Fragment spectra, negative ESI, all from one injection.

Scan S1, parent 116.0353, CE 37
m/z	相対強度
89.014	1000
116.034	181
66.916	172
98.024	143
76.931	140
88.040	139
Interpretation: Mass differences fit H2O to 98.024, CO to 88.040. Formula: undetermined. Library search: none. RT 31.9 min.

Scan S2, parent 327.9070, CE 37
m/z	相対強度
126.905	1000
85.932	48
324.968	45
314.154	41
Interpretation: Reads as inorganic or metal-containing ion. Estimated probability 0.65. RT 31.9 min.

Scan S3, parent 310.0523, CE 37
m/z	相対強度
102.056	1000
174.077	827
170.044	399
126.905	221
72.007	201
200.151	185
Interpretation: Formula: undetermined. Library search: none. RT 32.0 min.

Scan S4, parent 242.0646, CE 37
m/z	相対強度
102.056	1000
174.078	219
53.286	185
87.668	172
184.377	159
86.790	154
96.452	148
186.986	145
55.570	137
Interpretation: C8H13NNaO6-; most likely C7H13NO4 as [M-H+HCOONa]-. No structure assigned. Class: Carboxylic acids and derivatives. Another ion of the same compound would help confirm this. Estimated probability 0.92. RT 32.1 min.
Peaks:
m/z 102.056 C4H8NO2-
m/z 174.078 C7H12NO4-

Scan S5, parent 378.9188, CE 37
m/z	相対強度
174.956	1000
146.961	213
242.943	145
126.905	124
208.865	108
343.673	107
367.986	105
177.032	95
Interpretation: Reads as inorganic or metal-containing ion. Estimated probability 0.80. RT 32.1 min.

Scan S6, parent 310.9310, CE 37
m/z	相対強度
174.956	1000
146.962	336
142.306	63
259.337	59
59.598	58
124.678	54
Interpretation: Reads as inorganic or metal-containing ion. Estimated probability 0.80. RT 31.9 min.

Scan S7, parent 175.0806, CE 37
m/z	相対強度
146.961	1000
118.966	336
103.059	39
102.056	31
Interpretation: Reads as inorganic or metal-containing ion. Estimated probability 0.80. The spectrum may be mixed. RT 32.0 min.

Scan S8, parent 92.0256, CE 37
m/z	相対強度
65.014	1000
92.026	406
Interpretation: Ion formula probably C4H2N3-. May be an in-source fragment. Estimated probability 0.62. RT 31.8 min.
Peaks:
m/z 65.014 C3HN2-
m/z 92.026 C4H2N3- precursor

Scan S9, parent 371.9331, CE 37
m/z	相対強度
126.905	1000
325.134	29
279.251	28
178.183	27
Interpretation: Reads as inorganic or metal-containing ion. Estimated probability 0.65. RT 32.1 min.

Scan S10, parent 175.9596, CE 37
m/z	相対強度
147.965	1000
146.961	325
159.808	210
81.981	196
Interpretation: Reads as inorganic or metal-containing ion. Estimated probability 0.65. RT 31.8 min.

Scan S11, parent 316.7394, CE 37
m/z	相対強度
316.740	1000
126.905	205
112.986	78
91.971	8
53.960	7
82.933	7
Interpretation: Reads as inorganic or metal-containing ion. Estimated probability 0.65. RT 32.0 min.

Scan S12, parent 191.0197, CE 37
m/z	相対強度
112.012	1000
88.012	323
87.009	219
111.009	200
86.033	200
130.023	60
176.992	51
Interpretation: Composition C6H7O7-; not identified further. Much of the strong signal is not assigned to this ion. RT 32.1 min.

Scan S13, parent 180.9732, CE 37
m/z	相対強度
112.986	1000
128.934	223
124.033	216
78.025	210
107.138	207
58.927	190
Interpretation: Ion formula probably C3HF3NaO4-. Another ion of the same compound would help confirm this. RT 31.9 min.

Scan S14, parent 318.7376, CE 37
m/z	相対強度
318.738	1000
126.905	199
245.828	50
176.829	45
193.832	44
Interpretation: Reads as inorganic or metal-containing ion. Estimated probability 0.65. RT 32.1 min.

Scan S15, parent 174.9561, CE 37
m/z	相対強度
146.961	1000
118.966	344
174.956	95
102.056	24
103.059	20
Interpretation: Reads as inorganic or metal-containing ion. Estimated probability 0.80. RT 31.9 min.

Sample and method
Source: Mus musculus
Mass spectrometer: Thermo Q Exactive Plus Orbitrap
Study design: Primary hepatocytes from GLS2 knockout and wild-type mice were compared after a glutamine-free period and 60 min of glutamine resupply. The aim was to find metabolite features altered by GLS2 loss and to test a retention time prediction model for identifying them.
Genotype: GLS2 knockout
Material: primary hepatocytes
Time: 60 min after glutamine
Treatment: 5 mM glutamine resupply after glutamine-free medium
Run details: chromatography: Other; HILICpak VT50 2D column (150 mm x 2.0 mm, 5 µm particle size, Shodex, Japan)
Title: GLS2KO vs WT mouse hepatocytes
